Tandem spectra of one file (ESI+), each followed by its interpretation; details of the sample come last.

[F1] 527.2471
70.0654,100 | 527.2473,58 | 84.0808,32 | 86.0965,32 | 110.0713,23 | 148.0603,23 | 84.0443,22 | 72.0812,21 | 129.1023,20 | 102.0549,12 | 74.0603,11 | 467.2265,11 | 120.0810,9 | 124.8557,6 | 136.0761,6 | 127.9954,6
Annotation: Ion C25H36N4NaO7+, likely [M+Na]+ of C25H36N4O7; structure open. This ion alone may not settle the call. Retention time: 327 s.
Fragment ions: 70.0654 = C4H8N+ | 72.0812 = C4H10N+ | 74.0603 = C3H8NO+ | 84.0443 = C4H6NO+ | 84.0808 = C5H10N+ | 86.0965 = C5H12N+ | 102.0549 = C4H8NO2+ | 110.0713 = C5H8N3+ | 120.0810 = C8H10N+ | 127.9954 = C2H3NNaO4+ | 129.1023 = C6H13N2O+ | 136.0761 = C8H10NO+ | 148.0603 = C5H10NO4+ | 467.2265 = C23H32N4NaO5+ | 527.2473 = C25H36N4NaO7+ precursor

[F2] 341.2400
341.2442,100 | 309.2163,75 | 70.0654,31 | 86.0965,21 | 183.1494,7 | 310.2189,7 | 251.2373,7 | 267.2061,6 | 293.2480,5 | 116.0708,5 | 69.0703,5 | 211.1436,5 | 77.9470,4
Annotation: By mass alone: 116.0708 C5H10NO2+, 86.0965 C5H12N+, 70.0654 C4H8N+, 69.0703 C5H9+. Often a marker: 86.0965 (leucine or isoleucine immonium), 70.0654 (proline immonium); isomers are possible. Formula: undetermined. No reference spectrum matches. Retention time: 327 s.

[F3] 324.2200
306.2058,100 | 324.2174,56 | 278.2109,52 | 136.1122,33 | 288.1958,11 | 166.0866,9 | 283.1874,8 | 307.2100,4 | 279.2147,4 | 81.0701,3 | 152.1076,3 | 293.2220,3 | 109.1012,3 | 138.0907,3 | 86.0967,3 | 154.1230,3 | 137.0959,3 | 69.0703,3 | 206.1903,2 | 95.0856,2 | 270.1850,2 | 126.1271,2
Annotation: By mass alone: 136.1122 C9H14N+. Formula: undetermined. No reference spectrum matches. Retention time: 331 s.

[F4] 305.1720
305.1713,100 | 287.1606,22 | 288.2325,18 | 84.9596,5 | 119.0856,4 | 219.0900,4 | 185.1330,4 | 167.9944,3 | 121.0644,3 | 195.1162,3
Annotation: Ion formula probably C16H26NaO4+. Retention time: 332 s.
Fragment ions: 119.0856 = C9H11+ | 121.0644 = C8H9O+ | 185.1330 = C14H17+ | 195.1162 = C15H15+ | 287.1606 = C16H24NaO3+ | 305.1713 = C16H26NaO4+ precursor

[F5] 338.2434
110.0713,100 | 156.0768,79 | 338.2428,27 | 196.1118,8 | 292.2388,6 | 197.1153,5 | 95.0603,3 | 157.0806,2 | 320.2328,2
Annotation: Tentatively 2-(dodecanoylamino)-3-(1H-imidazol-5-yl)propanoic acid, CCCCCCCCCCCC(=O)NC(Cc1cnc[nH]1)C(=O)O or a related isomer (C18H31N3O3, [M+H]+). Class: Carboxylic acids and derivatives. Retention time: 334 s.
Fragment ions: 110.0713 = C5H8N3+ | 156.0768 = C6H10N3O2+ | 292.2388 = C17H30N3O+ | 338.2428 = C18H32N3O3+ precursor
Chance of each structure for C18H31N3O3 [M+H]+: 2-(dodecanoylamino)-3-(1H-imidazol-5-yl)propanoic acid, CCCCCCCCCCCC(=O)NC(Cc1cnc[nH]1)C(=O)O (0.61) | not listed (0.39)

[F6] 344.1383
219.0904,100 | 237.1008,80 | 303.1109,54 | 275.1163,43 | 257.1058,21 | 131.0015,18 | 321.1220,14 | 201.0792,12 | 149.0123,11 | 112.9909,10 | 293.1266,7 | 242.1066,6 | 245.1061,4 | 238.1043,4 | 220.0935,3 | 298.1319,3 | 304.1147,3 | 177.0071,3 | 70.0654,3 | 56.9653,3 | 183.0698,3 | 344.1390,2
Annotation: Reads as metal adduct ion. Retention time: 334 s.

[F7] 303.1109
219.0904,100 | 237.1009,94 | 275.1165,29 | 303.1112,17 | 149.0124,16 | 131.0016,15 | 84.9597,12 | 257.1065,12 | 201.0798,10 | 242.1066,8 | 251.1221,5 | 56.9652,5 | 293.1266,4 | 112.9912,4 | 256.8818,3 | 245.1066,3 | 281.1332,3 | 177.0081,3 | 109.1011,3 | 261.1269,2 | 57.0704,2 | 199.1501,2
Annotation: Reads as metal adduct ion. Retention time: 335 s.

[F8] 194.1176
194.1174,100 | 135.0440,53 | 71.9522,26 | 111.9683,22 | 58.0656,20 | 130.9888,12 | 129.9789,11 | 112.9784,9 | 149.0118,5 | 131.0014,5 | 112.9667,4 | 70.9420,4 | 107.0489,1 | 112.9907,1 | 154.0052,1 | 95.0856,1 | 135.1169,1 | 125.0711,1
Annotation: Ion C11H16NO2+, likely [M]+ of C11H16NO2; structure open. Retention time: 335 s.

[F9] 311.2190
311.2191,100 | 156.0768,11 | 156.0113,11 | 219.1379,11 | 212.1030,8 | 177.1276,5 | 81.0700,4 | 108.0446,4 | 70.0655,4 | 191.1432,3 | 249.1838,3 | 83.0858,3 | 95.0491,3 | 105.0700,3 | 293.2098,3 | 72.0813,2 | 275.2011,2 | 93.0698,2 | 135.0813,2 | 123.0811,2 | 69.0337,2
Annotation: Losses from the precursor: H2O to 293.2098. By mass alone: 156.0768 C6H10N3O2+, 108.0446 C6H6NO+, 105.0700 C8H9+, 95.0491 C6H7O+, 93.0698 C7H9+, 83.0858 C6H11+, 81.0700 C6H9+, 72.0813 C4H10N+, 70.0655 C4H8N+, 69.0337 C4H5O+. Often a marker: 70.0655 (proline immonium); isomers are possible. Formula: undetermined. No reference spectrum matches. Retention time: 336 s.

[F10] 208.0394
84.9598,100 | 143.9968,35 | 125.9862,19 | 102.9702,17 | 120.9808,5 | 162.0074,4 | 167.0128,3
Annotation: Likely calcium adduct ion: CaC7H10N3O2+. Retention time: 337 s.

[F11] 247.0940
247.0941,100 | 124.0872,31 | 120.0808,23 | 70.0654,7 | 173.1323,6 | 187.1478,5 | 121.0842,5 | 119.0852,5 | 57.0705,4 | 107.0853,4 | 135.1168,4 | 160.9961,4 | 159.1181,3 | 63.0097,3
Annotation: By mass alone: 124.0872 C6H10N3+, 119.0852 C9H11+, 107.0853 C8H11+, 70.0654 C4H8N+, 57.0705 C4H9+. Often a marker: 70.0654 (proline immonium); isomers are possible. Formula candidates: C10H11N6O2+, score 0.80. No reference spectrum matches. Retention time: 338 s.

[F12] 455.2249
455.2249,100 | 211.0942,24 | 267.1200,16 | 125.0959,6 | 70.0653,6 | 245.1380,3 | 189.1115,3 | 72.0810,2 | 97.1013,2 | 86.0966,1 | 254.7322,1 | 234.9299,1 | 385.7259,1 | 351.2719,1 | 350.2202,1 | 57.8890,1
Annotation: By mass alone: 125.0959 C8H13O+, 97.1013 C7H13+, 86.0966 C5H12N+, 72.0810 C4H10N+, 70.0653 C4H8N+. Often a marker: 70.0653 (proline immonium); isomers are possible. Formula: undetermined. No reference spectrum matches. Retention time: 339 s.

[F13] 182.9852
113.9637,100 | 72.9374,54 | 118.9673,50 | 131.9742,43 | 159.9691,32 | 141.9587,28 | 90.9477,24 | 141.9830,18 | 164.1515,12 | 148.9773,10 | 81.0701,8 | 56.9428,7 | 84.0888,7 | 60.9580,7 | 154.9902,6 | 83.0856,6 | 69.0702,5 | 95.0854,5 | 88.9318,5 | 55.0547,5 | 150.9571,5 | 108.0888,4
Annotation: Reads as inorganic or metal-containing ion. Retention time: 339 s.

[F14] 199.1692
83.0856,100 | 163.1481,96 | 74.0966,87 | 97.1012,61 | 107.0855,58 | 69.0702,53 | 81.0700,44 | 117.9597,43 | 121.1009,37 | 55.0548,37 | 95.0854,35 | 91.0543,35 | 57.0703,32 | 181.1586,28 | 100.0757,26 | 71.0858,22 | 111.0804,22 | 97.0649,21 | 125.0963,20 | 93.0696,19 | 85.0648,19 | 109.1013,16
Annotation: Tentatively 5-Dodecanolide, CCCCCCCC1CCCC(=O)O1 or a related isomer (C12H22O2, [M+H]+). Retention time: 340 s.
Fragment ions: 55.0548 = C4H7+ | 57.0703 = C4H9+ | 69.0702 = C5H9+ | 71.0858 = C5H11+ | 81.0700 = C6H9+ | 83.0856 = C6H11+ | 85.0648 = C5H9O+ | 91.0543 = C7H7+ | 93.0696 = C7H9+ | 95.0854 = C7H11+ | 97.0649 = C6H9O+ | 97.1012 = C7H13+ | 107.0855 = C8H11+ | 109.1013 = C8H13+ | 111.0804 = C7H11O+ | 121.1009 = C9H13+ | 125.0963 = C8H13O+ | 163.1481 = C12H19+ | 181.1586 = C12H21O+
Chance of each structure for C12H22O2 [M+H]+: 5-Dodecanolide, CCCCCCCC1CCCC(=O)O1 (0.14) | gamma-Dodecalactone, CCCCCCCCC1CCC(=O)O1 (0.08) | 5-heptyl-3-methyloxolan-2-one, CCCCCCCC1CC(C)C(=O)O1 (0.05) | 7-Hexyloxepan-2-one, CCCCCCC1CCCCC(=O)O1 (0.05) | not listed (0.68)

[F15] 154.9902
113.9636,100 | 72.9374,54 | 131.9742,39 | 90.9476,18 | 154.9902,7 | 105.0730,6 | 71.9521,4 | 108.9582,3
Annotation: Reads as inorganic or metal-containing ion. Retention time: 340 s.

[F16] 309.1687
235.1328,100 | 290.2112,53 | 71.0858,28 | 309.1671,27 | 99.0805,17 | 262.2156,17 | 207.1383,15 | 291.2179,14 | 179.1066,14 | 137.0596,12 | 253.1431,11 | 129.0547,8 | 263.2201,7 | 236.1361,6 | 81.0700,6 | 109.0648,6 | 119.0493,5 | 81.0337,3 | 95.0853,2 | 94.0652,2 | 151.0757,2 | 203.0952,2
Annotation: By mass alone: 129.0547 C6H9O3+, 109.0648 C7H9O+, 99.0805 C6H11O+, 81.0700 C6H9+, 71.0858 C5H11+. Formula: undetermined. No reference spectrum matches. Retention time: 341 s.

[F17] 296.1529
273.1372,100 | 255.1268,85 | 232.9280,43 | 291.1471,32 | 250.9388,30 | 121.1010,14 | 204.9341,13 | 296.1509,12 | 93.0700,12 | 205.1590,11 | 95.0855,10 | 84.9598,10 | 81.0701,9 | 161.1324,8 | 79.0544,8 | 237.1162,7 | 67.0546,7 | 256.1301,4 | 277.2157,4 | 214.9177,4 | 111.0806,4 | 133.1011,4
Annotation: By mass alone: 161.1324 C12H17+, 121.1010 C9H13+, 95.0855 C7H11+, 93.0700 C7H9+, 81.0701 C6H9+, 79.0544 C6H7+, 67.0546 C5H7+. Formula: undetermined. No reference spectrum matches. Retention time: 341 s.

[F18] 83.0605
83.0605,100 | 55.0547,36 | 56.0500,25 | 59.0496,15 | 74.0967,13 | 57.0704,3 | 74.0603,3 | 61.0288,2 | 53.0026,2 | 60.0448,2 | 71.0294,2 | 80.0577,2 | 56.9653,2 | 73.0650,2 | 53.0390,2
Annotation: Ion C4H7N2+, likely [M+H]+ of C4H6N2; structure open. Retention time: 341 s.

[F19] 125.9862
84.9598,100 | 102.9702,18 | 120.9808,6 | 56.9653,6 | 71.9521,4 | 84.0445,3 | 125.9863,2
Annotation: Likely calcium adduct ion: CaC3H4NO2+. Retention time: 342 s.

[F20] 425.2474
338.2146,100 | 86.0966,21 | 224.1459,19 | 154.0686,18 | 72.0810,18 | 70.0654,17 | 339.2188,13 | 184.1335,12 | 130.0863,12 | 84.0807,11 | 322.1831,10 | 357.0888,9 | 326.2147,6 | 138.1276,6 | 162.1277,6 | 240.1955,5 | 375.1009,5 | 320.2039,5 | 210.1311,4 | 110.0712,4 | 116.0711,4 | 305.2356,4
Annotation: By mass alone: 162.1277 C11H16N+, 138.1276 C9H16N+, 130.0863 C6H12NO2+, 86.0966 C5H12N+, 84.0807 C5H10N+, 72.0810 C4H10N+, 70.0654 C4H8N+. Often a marker: 86.0966 (leucine or isoleucine immonium), 70.0654 (proline immonium); isomers are possible. Formula candidates: C22H37N2O4S+, score 0.28. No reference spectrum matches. Retention time: 342 s.

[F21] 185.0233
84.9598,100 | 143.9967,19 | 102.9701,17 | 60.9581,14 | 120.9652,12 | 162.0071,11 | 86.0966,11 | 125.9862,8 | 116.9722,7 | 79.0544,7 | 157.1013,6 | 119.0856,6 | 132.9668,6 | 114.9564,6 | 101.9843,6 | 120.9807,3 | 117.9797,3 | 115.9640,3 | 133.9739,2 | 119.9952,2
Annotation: Likely calcium adduct ion: CaC5H9N2O3+. Retention time: 345 s.

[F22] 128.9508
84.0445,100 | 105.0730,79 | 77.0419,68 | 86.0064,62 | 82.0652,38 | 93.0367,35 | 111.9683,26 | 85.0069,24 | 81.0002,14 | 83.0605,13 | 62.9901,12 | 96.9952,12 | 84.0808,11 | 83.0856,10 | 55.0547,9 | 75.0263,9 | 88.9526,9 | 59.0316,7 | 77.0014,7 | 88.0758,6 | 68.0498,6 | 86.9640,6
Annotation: Formula: undetermined. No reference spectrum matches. Retention time: 345 s.

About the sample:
Organism or sample type: Escherichia coli
Acquired on: Q Exactive
Preparation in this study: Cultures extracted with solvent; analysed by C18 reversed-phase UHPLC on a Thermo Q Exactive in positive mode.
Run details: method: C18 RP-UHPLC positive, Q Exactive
Project: cheese cultures - Jan 2018
Tags: cheese, bacteria, fungi, untargeted
